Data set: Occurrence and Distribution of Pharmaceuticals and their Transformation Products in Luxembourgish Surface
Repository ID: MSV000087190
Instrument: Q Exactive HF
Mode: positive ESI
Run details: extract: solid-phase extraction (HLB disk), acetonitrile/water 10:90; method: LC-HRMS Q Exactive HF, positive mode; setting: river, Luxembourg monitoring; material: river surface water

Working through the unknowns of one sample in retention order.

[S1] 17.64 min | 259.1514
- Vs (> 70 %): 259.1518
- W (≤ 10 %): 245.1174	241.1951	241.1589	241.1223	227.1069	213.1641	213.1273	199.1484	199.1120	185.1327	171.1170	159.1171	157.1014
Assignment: By mass alone: 171.1170 C13H15+, 159.1171 C12H15+, 157.1014 C12H13+.

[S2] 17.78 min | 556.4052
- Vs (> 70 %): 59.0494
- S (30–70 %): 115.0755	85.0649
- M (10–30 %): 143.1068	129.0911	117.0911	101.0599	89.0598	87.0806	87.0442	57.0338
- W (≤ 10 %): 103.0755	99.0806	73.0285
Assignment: Ion C27H58NO10+, likely [M+NH4]+ of C27H54O10; structure open. Class: Organooxygen compounds. A better scan would help confirm this.
Peak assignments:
  57.0338: C3H5O+
  59.0494: C3H7O+
  73.0285: C3H5O2+
  85.0649: C5H9O+
  87.0442: C4H7O2+
  87.0806: C5H11O+
  89.0598: C4H9O2+
  99.0806: C6H11O+
  101.0599: C5H9O2+
  103.0755: C5H11O2+
  115.0755: C6H11O2+
  117.0911: C6H13O2+
  129.0911: C7H13O2+
  143.1068: C8H15O2+

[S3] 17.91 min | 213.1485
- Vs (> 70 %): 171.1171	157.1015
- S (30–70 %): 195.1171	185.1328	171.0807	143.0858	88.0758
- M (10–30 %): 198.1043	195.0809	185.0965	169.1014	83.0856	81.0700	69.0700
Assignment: Best ion formula, uncertain: C12H21O3+.

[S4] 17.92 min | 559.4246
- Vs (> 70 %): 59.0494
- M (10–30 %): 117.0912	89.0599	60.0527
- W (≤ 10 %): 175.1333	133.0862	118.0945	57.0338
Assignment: Best structure, with high confidence: PPG (9), CC(O)COC(C)COC(C)COC(C)COC(C)COC(C)COC(C)COC(C)COC(C)CO (C27H56O10, [M+NH4]+). Class: Organooxygen compounds. What was isolated is the M+1 isotope of that ion.

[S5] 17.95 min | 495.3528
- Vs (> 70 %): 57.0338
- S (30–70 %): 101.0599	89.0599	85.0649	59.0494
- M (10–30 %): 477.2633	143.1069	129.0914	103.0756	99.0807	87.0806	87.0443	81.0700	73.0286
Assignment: Formula candidates: C25H51O9+ (93% of fragment height). If right, neutral C25H50O9, [M+H]+. Under C25H51O9+: assigned ions: 143.1069 C8H15O2+, 129.0914 C7H13O2+, 103.0756 C5H11O2+, 101.0599 C5H9O2+, 99.0807 C6H11O+, 89.0599 C4H9O2+, 87.0806 C5H11O+, 87.0443 C4H7O2+, 85.0649 C5H9O+, 81.0700 C6H9+, 73.0286 C3H5O2+, 59.0494 C3H7O+, 57.0338 C3H5O+.

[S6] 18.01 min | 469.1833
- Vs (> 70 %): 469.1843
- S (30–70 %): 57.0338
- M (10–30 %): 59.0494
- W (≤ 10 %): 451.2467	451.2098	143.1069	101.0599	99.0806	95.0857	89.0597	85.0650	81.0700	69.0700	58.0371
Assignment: Formula candidates: C19H34O11P+ (82% of fragment height); C24H30NaO8+ (82% of fragment height); C21H29N2O10+ (82% of fragment height). If right, neutral C19H33O11P, [M+H]+. Under C19H34O11P+: main product ions: 143.1069 C8H15O2+, 101.0599 C5H9O2+, 99.0806 C6H11O+, 95.0857 C7H11+, 89.0597 C4H9O2+, 85.0650 C5H9O+, 81.0700 C6H9+, 69.0700 C5H9+, 59.0494 C3H7O+, 57.0338 C3H5O+.

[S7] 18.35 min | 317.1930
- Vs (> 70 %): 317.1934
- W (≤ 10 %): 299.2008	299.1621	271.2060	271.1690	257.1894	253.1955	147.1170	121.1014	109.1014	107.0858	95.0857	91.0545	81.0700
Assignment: By mass alone: 147.1170 C11H15+, 121.1014 C9H13+, 109.1014 C8H13+, 107.0858 C8H11+, 95.0857 C7H11+, 91.0545 C7H7+, 81.0700 C6H9+.

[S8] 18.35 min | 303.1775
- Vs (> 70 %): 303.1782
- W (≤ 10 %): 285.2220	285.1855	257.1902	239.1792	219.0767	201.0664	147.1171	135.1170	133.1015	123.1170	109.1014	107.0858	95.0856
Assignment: Best ion formula, uncertain: C11H23N6O4+. This spectrum alone may not be enough to confirm it.

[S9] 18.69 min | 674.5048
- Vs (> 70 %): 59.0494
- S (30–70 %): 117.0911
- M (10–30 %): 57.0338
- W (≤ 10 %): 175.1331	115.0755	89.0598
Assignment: Likely PPG (11), CC(O)COC(C)COC(C)COC(C)COC(C)COC(C)COC(C)COC(C)COC(C)COC(C)COC(C)CO (C33H68O12, [M+NH4]+). Class: Organooxygen compounds.
Possible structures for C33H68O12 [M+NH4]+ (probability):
  85% PPG (11), CC(O)COC(C)COC(C)COC(C)COC(C)COC(C)COC(C)COC(C)COC(C)COC(C)COC(C)CO
  15% not listed
Peak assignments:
  57.0338: C3H5O+
  59.0494: C3H7O+
  89.0598: C4H9O2+
  115.0755: C6H11O2+
  117.0911: C6H13O2+
  175.1331: C9H19O3+

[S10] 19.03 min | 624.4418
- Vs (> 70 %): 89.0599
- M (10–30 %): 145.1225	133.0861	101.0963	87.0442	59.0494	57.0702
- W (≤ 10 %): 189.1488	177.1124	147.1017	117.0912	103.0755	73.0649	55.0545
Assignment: By mass alone: 145.1225 C8H17O2+, 133.0861 C6H13O3+, 117.0912 C6H13O2+, 103.0755 C5H11O2+, 101.0963 C6H13O+, 89.0599 C4H9O2+, 87.0442 C4H7O2+, 73.0649 C4H9O+, 59.0494 C3H7O+, 57.0702 C4H9+, 55.0545 C4H7+.

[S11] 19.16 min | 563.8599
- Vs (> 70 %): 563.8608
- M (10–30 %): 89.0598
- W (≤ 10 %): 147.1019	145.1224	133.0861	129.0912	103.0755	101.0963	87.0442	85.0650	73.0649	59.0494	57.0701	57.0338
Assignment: By mass alone: 147.1019 C7H15O3+, 133.0861 C6H13O3+, 129.0912 C7H13O2+, 103.0755 C5H11O2+, 101.0963 C6H13O+, 89.0598 C4H9O2+, 87.0442 C4H7O2+, 85.0650 C5H9O+, 73.0649 C4H9O+, 59.0494 C3H7O+, 57.0701 C4H9+, 57.0338 C3H5O+.

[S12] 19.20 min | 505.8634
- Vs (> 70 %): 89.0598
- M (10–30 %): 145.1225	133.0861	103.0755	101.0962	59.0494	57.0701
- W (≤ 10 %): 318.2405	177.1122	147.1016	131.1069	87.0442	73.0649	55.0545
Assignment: By mass alone: 145.1225 C8H17O2+, 131.1069 C7H15O2+, 103.0755 C5H11O2+, 101.0962 C6H13O+, 89.0598 C4H9O2+, 87.0442 C4H7O2+, 73.0649 C4H9O+, 59.0494 C3H7O+, 57.0701 C4H9+, 55.0545 C4H7+.

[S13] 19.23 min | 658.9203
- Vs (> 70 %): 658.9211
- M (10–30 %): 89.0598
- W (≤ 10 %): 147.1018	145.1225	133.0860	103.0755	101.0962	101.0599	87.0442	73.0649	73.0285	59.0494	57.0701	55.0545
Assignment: By mass alone: 147.1018 C7H15O3+, 103.0755 C5H11O2+, 101.0962 C6H13O+, 101.0599 C5H9O2+, 89.0598 C4H9O2+, 87.0442 C4H7O2+, 73.0649 C4H9O+, 73.0285 C3H5O2+, 59.0494 C3H7O+, 57.0701 C4H9+, 55.0545 C4H7+.

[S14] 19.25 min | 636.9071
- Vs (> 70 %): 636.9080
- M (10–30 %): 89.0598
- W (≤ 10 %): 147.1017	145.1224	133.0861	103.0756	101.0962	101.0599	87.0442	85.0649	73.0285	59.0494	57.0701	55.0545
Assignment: By mass alone: 103.0756 C5H11O2+, 101.0962 C6H13O+, 101.0599 C5H9O2+, 89.0598 C4H9O2+, 87.0442 C4H7O2+, 85.0649 C5H9O+, 73.0285 C3H5O2+, 59.0494 C3H7O+, 57.0701 C4H9+, 55.0545 C4H7+.

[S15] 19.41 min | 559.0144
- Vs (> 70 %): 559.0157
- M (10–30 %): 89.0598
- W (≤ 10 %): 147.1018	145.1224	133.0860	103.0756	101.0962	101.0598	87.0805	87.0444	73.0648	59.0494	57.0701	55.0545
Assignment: By mass alone: 147.1018 C7H15O3+, 103.0756 C5H11O2+, 101.0598 C5H9O2+, 89.0598 C4H9O2+, 87.0444 C4H7O2+, 59.0494 C3H7O+, 57.0701 C4H9+.

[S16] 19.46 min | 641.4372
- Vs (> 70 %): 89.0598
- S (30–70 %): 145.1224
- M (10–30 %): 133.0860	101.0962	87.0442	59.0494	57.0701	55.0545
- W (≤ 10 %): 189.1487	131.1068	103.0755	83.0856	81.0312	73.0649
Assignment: Formula candidates: C34H61N2O9+ (87% of fragment height). By mass alone: 103.0755 C5H11O2+, 101.0962 C6H13O+, 89.0598 C4H9O2+, 87.0442 C4H7O2+, 83.0856 C6H11+, 73.0649 C4H9O+, 59.0494 C3H7O+, 57.0701 C4H9+, 55.0545 C4H7+.

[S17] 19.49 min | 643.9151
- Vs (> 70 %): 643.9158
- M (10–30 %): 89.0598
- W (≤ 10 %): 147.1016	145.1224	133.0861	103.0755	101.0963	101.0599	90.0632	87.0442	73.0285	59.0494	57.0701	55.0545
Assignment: By mass alone: 103.0755 C5H11O2+, 101.0963 C6H13O+, 101.0599 C5H9O2+, 89.0598 C4H9O2+, 87.0442 C4H7O2+, 73.0285 C3H5O2+, 59.0494 C3H7O+, 57.0701 C4H9+, 55.0545 C4H7+.

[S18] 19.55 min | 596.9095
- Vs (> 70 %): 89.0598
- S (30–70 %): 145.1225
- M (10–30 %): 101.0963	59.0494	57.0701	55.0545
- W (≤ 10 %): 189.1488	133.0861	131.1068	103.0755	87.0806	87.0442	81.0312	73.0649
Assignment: By mass alone: 131.1068 C7H15O2+, 103.0755 C5H11O2+, 101.0963 C6H13O+, 89.0598 C4H9O2+, 87.0806 C5H11O+, 87.0442 C4H7O2+, 73.0649 C4H9O+, 59.0494 C3H7O+, 57.0701 C4H9+, 55.0545 C4H7+.

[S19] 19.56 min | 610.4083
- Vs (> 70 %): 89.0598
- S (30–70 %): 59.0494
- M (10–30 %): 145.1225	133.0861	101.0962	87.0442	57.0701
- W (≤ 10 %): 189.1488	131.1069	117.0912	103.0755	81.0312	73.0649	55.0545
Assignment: Formula candidates: C30H61NO9P+ (93% of fragment height). If right, neutral C30H60NO9P, [M+H]+. Under C30H61NO9P+: assigned ions: 189.1488 C10H21O3+, 145.1225 C8H17O2+, 133.0861 C6H13O3+, 131.1069 C7H15O2+, 117.0912 C6H13O2+, 103.0755 C5H11O2+, 101.0962 C6H13O+, 89.0598 C4H9O2+, 87.0442 C4H7O2+, 73.0649 C4H9O+, 59.0494 C3H7O+, 57.0701 C4H9+, 55.0545 C4H7+.

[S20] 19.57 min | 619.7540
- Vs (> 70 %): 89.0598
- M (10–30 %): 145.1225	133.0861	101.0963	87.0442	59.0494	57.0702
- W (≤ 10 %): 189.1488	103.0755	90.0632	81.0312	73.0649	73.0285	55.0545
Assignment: By mass alone: 133.0861 C6H13O3+, 103.0755 C5H11O2+, 101.0963 C6H13O+, 89.0598 C4H9O2+, 87.0442 C4H7O2+, 73.0649 C4H9O+, 73.0285 C3H5O2+, 59.0494 C3H7O+, 57.0702 C4H9+, 55.0545 C4H7+.

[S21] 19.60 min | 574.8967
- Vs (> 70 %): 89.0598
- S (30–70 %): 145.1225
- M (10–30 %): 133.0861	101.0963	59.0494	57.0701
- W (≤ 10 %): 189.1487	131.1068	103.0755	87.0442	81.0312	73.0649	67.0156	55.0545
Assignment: By mass alone: 133.0861 C6H13O3+, 131.1068 C7H15O2+, 103.0755 C5H11O2+, 101.0963 C6H13O+, 89.0598 C4H9O2+, 87.0442 C4H7O2+, 73.0649 C4H9O+, 59.0494 C3H7O+, 57.0701 C4H9+, 55.0545 C4H7+.

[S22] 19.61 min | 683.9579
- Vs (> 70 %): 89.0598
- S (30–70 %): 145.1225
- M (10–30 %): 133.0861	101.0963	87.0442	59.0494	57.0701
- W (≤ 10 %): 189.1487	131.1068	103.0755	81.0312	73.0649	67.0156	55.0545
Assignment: By mass alone: 145.1225 C8H17O2+, 133.0861 C6H13O3+, 131.1068 C7H15O2+, 103.0755 C5H11O2+, 101.0963 C6H13O+, 89.0598 C4H9O2+, 87.0442 C4H7O2+, 73.0649 C4H9O+, 59.0494 C3H7O+, 57.0701 C4H9+, 55.0545 C4H7+.

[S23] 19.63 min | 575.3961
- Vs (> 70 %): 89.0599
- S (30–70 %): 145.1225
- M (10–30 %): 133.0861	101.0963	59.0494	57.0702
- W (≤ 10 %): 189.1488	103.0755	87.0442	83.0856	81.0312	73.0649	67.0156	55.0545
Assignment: Formula candidates: C34H55O7+ (89% of fragment height). By mass alone: 145.1225 C8H17O2+, 133.0861 C6H13O3+, 103.0755 C5H11O2+, 101.0963 C6H13O+, 89.0599 C4H9O2+, 87.0442 C4H7O2+, 83.0856 C6H11+, 73.0649 C4H9O+, 59.0494 C3H7O+, 57.0702 C4H9+, 55.0545 C4H7+.

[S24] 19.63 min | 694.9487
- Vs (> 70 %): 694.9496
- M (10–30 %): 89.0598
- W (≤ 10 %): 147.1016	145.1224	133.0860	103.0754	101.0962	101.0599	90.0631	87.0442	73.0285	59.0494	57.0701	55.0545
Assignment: By mass alone: 101.0962 C6H13O+, 101.0599 C5H9O2+, 89.0598 C4H9O2+, 87.0442 C4H7O2+, 59.0494 C3H7O+, 57.0701 C4H9+, 55.0545 C4H7+.

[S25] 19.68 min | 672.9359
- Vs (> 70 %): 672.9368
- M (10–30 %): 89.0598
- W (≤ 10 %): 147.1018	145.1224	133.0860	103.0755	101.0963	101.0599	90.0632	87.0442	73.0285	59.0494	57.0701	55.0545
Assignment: By mass alone: 147.1018 C7H15O3+, 103.0755 C5H11O2+, 101.0963 C6H13O+, 101.0599 C5H9O2+, 89.0598 C4H9O2+, 87.0442 C4H7O2+, 73.0285 C3H5O2+, 59.0494 C3H7O+, 57.0701 C4H9+, 55.0545 C4H7+.

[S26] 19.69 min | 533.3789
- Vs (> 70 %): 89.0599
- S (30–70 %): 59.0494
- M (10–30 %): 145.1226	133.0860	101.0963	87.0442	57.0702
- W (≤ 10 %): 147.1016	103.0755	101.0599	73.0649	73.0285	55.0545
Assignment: Formula candidates: C27H53N2O8+ (100% of fragment height). By mass alone: 145.1226 C8H17O2+, 101.0963 C6H13O+, 101.0599 C5H9O2+, 89.0599 C4H9O2+, 87.0442 C4H7O2+, 73.0649 C4H9O+, 73.0285 C3H5O2+, 59.0494 C3H7O+, 57.0702 C4H9+, 55.0545 C4H7+.

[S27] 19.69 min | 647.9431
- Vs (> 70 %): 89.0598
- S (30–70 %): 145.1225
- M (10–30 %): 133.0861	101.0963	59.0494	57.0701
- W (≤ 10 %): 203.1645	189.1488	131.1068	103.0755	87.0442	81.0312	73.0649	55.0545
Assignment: By mass alone: 133.0861 C6H13O3+, 131.1068 C7H15O2+, 101.0963 C6H13O+, 89.0598 C4H9O2+, 87.0442 C4H7O2+, 73.0649 C4H9O+, 59.0494 C3H7O+, 57.0701 C4H9+, 55.0545 C4H7+.

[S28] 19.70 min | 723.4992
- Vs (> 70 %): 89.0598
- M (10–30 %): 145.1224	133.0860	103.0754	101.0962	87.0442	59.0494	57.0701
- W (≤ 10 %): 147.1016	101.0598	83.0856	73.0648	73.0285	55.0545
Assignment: By mass alone: 101.0962 C6H13O+, 101.0598 C5H9O2+, 89.0598 C4H9O2+, 87.0442 C4H7O2+, 73.0285 C3H5O2+, 59.0494 C3H7O+, 57.0701 C4H9+, 55.0545 C4H7+.

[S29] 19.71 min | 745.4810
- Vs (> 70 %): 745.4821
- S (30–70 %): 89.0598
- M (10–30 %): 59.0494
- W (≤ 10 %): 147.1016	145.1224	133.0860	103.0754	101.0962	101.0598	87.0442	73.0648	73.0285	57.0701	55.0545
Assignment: By mass alone: 101.0598 C5H9O2+, 89.0598 C4H9O2+, 87.0442 C4H7O2+, 73.0285 C3H5O2+, 59.0494 C3H7O+, 57.0701 C4H9+, 55.0545 C4H7+.
